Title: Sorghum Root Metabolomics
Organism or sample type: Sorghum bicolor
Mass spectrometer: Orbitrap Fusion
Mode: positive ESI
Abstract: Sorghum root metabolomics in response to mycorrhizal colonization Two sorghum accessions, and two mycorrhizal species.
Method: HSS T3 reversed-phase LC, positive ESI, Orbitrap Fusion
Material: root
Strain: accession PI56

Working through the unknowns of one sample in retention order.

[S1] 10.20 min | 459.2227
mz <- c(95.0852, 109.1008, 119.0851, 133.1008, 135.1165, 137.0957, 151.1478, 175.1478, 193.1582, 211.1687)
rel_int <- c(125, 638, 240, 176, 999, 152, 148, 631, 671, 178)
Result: [M+H]+ of C22H34O10; a weak lead is CC1=CC(=O)CC(C)(C)C1CCC(C)OC1OC(COC(=O)CC(=O)O)C(O)C(O)C1O or something close to it. Class: Fatty Acyls.
Fragment ions: 95.0852 = C7H11+; 109.1008 = C8H13+; 119.0851 = C9H11+; 133.1008 = C10H13+; 135.1165 = C10H15+; 137.0957 = C9H13O+; 151.1478 = C11H19+; 175.1478 = C13H19+; 193.1582 = C13H21O+; 211.1687 = C13H23O2+
Candidates for C22H34O10 [M+H]+, with the chance of each: CC1=CC(=O)CC(C)(C)C1CCC(C)OC1OC(COC(=O)CC(=O)O)C(O)C(O)C1O (0.69); something else (0.31)

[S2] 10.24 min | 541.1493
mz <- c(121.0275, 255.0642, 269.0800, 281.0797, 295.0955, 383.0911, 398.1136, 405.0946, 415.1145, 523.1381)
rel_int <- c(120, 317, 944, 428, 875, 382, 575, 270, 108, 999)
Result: Best ion formula, uncertain: C31H25O9+.
Fragment ions: 121.0275 = C7H5O2+; 255.0642 = C15H11O4+; 269.0800 = C16H13O4+; 281.0797 = C17H13O4+; 295.0955 = C18H15O4+; 398.1136 = C25H18O5+•; 405.0946 = C23H17O7+; 415.1145 = C25H19O6+

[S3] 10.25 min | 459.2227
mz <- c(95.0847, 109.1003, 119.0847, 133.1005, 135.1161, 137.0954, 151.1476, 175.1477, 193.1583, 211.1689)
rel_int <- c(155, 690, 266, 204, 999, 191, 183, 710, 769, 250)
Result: [M+H]+ of C22H34O10; a weak lead is CC1=CC(=O)CC(C)(C)C1CCC(C)OC1OC(COC(=O)CC(=O)O)C(O)C(O)C1O or something close to it. Class: Fatty Acyls.
Fragment ions: 95.0847 = C7H11+; 109.1003 = C8H13+; 119.0847 = C9H11+; 133.1005 = C10H13+; 135.1161 = C10H15+; 137.0954 = C9H13O+; 151.1476 = C11H19+; 175.1477 = C13H19+; 193.1583 = C13H21O+; 211.1689 = C13H23O2+
Candidates for C22H34O10 [M+H]+, with the chance of each: CC1=CC(=O)CC(C)(C)C1CCC(C)OC1OC(COC(=O)CC(=O)O)C(O)C(O)C1O (0.69); something else (0.31)
